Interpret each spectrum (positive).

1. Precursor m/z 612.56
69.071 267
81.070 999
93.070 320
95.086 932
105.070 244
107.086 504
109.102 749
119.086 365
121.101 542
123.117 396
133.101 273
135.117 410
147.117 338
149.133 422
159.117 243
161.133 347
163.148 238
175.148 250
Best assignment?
By mass alone: 161.133 C12H17+, 149.133 C11H17+, 147.117 C11H15+, 123.117 C9H15+, 119.086 C9H11+, 109.102 C8H13+, 107.086 C8H11+, 95.086 C7H11+. Eluted at 9.8 min.

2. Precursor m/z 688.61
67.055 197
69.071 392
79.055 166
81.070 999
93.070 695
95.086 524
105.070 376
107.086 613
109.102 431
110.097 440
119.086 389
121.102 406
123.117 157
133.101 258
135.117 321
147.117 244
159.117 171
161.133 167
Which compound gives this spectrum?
By mass alone: 133.101 C10H13+, 119.086 C9H11+, 110.097 C7H12N+, 109.102 C8H13+, 107.086 C8H11+, 105.070 C8H9+, 95.086 C7H11+, 93.070 C7H9+. Eluted at 9.8 min.

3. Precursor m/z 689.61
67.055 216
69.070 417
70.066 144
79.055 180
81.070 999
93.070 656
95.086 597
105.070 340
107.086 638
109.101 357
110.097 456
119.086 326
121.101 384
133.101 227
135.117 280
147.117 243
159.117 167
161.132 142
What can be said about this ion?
By mass alone: 119.086 C9H11+, 110.097 C7H12N+, 109.101 C8H13+, 107.086 C8H11+, 105.070 C8H9+, 95.086 C7H11+, 93.070 C7H9+, 81.070 C6H9+. Eluted at 9.8 min.

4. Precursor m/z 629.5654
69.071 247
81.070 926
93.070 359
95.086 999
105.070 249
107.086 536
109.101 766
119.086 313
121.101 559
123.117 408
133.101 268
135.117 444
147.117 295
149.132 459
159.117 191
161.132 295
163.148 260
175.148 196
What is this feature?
By mass alone: 149.132 C11H17+, 123.117 C9H15+, 119.086 C9H11+, 109.101 C8H13+, 107.086 C8H11+, 95.086 C7H11+, 93.070 C7H9+, 81.070 C6H9+. Eluted at 9.8 min.

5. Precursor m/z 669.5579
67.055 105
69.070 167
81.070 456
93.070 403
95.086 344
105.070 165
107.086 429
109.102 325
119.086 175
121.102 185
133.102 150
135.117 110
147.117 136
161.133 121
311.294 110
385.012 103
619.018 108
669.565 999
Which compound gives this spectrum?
By mass alone: 161.133 C12H17+, 147.117 C11H15+, 133.102 C10H13+, 119.086 C9H11+, 107.086 C8H11+, 105.070 C8H9+, 95.086 C7H11+. Eluted at 10.0 min.

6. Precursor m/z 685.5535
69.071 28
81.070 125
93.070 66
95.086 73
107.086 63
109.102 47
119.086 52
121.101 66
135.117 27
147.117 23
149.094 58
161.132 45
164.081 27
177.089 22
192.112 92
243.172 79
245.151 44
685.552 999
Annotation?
By mass alone: 161.132 C12H17+, 147.117 C11H15+, 119.086 C9H11+, 109.102 C8H13+, 107.086 C8H11+, 95.086 C7H11+, 93.070 C7H9+, 81.070 C6H9+. Eluted at 10.0 min.

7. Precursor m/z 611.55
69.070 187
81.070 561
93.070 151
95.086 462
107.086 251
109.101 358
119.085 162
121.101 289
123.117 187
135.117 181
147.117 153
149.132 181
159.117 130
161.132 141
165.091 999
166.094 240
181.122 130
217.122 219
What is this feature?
By mass alone: 147.117 C11H15+, 123.117 C9H15+, 119.085 C9H11+, 109.101 C8H13+, 107.086 C8H11+, 95.086 C7H11+, 81.070 C6H9+, 69.070 C5H9+. Eluted at 10.1 min.

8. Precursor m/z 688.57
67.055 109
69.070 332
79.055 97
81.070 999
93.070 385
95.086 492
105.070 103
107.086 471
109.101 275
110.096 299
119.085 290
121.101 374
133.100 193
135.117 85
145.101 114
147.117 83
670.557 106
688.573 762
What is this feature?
By mass alone: 119.085 C9H11+, 110.096 C7H12N+, 109.101 C8H13+, 107.086 C8H11+, 95.086 C7H11+, 93.070 C7H9+, 81.070 C6H9+, 69.070 C5H9+. Eluted at 10.1 min.

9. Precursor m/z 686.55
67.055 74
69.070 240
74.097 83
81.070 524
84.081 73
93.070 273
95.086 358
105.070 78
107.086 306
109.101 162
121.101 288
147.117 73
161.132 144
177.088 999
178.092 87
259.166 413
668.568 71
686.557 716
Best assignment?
By mass alone: 161.132 C12H17+, 109.101 C8H13+, 107.086 C8H11+, 105.070 C8H9+, 95.086 C7H11+, 81.070 C6H9+, 74.097 C4H12N+, 69.070 C5H9+. Eluted at 10.1 min.

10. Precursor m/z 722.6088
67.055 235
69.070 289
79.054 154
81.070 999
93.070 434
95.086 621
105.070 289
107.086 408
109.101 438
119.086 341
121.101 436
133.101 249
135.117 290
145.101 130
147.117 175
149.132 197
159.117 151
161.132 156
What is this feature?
By mass alone: 119.086 C9H11+, 109.101 C8H13+, 107.086 C8H11+, 105.070 C8H9+, 95.086 C7H11+, 93.070 C7H9+, 81.070 C6H9+, 69.070 C5H9+. Eluted at 10.1 min.

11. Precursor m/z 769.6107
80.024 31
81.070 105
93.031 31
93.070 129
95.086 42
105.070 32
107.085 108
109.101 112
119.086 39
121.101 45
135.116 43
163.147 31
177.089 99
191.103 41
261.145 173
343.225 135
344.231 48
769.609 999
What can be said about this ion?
By mass alone: 119.086 C9H11+, 109.101 C8H13+, 107.085 C8H11+, 105.070 C8H9+, 95.086 C7H11+, 93.070 C7H9+, 81.070 C6H9+. Eluted at 10.2 min.

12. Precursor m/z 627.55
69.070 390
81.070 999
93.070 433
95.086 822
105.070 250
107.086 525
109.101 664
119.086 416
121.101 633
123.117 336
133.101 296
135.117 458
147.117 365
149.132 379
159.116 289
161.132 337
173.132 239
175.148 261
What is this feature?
By mass alone: 149.132 C11H17+, 119.086 C9H11+, 109.101 C8H13+, 107.086 C8H11+, 95.086 C7H11+, 93.070 C7H9+, 81.070 C6H9+, 69.070 C5H9+. Eluted at 10.2 min.

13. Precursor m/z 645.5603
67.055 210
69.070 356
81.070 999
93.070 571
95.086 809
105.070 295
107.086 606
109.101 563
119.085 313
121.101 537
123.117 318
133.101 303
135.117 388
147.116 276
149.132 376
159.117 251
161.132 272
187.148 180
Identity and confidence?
By mass alone: 149.132 C11H17+, 123.117 C9H15+, 109.101 C8H13+, 107.086 C8H11+, 95.086 C7H11+, 93.070 C7H9+, 81.070 C6H9+, 69.070 C5H9+. Eluted at 10.2 min.

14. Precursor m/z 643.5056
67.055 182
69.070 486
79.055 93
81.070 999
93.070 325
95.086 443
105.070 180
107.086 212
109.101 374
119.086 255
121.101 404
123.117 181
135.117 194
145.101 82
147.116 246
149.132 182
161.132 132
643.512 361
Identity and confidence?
By mass alone: 123.117 C9H15+, 119.086 C9H11+, 109.101 C8H13+, 107.086 C8H11+, 95.086 C7H11+, 93.070 C7H9+, 81.070 C6H9+, 67.055 C5H7+. Eluted at 10.2 min.

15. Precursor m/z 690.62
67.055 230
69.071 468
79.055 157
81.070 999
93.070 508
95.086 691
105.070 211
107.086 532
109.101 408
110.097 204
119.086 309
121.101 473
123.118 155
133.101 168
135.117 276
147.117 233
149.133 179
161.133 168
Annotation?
By mass alone: 147.117 C11H15+, 119.086 C9H11+, 110.097 C7H12N+, 109.101 C8H13+, 107.086 C8H11+, 105.070 C8H9+, 95.086 C7H11+, 93.070 C7H9+. Eluted at 10.2 min.

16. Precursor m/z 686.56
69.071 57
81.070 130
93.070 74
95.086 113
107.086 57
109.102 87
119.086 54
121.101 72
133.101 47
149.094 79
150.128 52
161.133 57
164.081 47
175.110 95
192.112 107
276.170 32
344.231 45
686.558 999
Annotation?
By mass alone: 161.133 C12H17+, 150.128 C10H16N+, 119.086 C9H11+, 109.102 C8H13+, 107.086 C8H11+, 95.086 C7H11+, 93.070 C7H9+, 81.070 C6H9+. Eluted at 10.2 min.

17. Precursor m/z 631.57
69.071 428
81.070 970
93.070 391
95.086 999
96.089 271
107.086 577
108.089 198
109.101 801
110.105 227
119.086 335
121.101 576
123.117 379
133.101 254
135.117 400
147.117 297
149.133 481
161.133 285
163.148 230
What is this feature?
By mass alone: 149.133 C11H17+, 123.117 C9H15+, 119.086 C9H11+, 109.101 C8H13+, 107.086 C8H11+, 95.086 C7H11+, 93.070 C7H9+, 81.070 C6H9+. Eluted at 10.2 min.

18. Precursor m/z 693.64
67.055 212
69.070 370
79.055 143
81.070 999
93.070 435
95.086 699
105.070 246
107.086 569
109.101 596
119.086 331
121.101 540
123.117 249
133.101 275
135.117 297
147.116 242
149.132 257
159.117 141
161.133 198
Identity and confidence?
Tentative composition C47H82NO2+. The selected precursor is its M+1 isotope peak. Confidence 0.58. Eluted at 10.2 min.

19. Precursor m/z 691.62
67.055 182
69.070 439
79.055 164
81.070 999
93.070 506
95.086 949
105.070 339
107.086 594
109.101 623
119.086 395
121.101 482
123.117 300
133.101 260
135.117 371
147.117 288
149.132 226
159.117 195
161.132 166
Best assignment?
By mass alone: 119.086 C9H11+, 109.101 C8H13+, 107.086 C8H11+, 105.070 C8H9+, 95.086 C7H11+, 93.070 C7H9+, 81.070 C6H9+, 69.070 C5H9+. Eluted at 10.2 min.

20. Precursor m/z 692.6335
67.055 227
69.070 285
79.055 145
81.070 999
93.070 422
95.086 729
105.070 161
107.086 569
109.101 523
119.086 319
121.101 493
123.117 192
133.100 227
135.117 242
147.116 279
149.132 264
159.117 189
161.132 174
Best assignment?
By mass alone: 149.132 C11H17+, 119.086 C9H11+, 109.101 C8H13+, 107.086 C8H11+, 95.086 C7H11+, 93.070 C7H9+, 81.070 C6H9+, 69.070 C5H9+. Eluted at 10.3 min.

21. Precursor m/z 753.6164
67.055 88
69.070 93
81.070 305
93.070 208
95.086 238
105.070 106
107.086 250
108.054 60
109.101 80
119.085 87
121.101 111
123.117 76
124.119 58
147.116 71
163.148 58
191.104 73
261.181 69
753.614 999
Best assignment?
By mass alone: 119.085 C9H11+, 107.086 C8H11+, 105.070 C8H9+, 95.086 C7H11+, 93.070 C7H9+, 81.070 C6H9+, 69.070 C5H9+, 67.055 C5H7+. Eluted at 10.3 min.

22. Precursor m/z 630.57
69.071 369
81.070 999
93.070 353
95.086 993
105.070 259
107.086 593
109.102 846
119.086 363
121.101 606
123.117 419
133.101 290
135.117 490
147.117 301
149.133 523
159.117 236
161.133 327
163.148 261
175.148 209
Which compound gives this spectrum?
By mass alone: 161.133 C12H17+, 149.133 C11H17+, 123.117 C9H15+, 119.086 C9H11+, 109.102 C8H13+, 107.086 C8H11+, 95.086 C7H11+, 93.070 C7H9+. Eluted at 10.3 min.

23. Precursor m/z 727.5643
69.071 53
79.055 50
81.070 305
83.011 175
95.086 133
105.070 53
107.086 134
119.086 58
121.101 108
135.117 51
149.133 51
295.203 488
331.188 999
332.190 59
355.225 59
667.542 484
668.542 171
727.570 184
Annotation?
By mass alone: 149.133 C11H17+, 119.086 C9H11+, 107.086 C8H11+, 105.070 C8H9+, 95.086 C7H11+, 81.070 C6H9+, 79.055 C6H7+. Eluted at 10.3 min.

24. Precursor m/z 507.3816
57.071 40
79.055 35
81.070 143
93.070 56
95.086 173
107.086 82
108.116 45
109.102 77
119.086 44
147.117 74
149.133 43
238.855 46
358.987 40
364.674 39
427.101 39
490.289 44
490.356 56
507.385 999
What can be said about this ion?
By mass alone: 149.133 C11H17+, 147.117 C11H15+, 119.086 C9H11+, 109.102 C8H13+, 107.086 C8H11+, 95.086 C7H11+, 93.070 C7H9+, 79.055 C6H7+. Eluted at 10.3 min.

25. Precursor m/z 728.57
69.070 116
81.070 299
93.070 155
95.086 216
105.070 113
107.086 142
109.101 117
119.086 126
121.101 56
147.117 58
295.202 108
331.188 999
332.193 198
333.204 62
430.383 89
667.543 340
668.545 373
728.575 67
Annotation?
By mass alone: 147.117 C11H15+, 119.086 C9H11+, 109.101 C8H13+, 107.086 C8H11+, 105.070 C8H9+, 95.086 C7H11+, 93.070 C7H9+, 81.070 C6H9+. Eluted at 10.3 min.

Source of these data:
Organism: Euphorbiaceae
Mass spectrometer: Q-Exactive Plus
Preparation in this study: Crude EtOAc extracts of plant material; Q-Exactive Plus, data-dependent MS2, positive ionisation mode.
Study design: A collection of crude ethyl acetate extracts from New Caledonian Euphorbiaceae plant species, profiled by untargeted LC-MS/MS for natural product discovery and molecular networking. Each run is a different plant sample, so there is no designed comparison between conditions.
Sample metadata: material: plant crude extract; method: Q-Exactive Plus, ddMS2, positive mode; setting: New Caledonia; extract: ethyl acetate
Title: New Caledonian Euphorbiaceae part1
Keywords: euphorbiaceae, new-caledonia
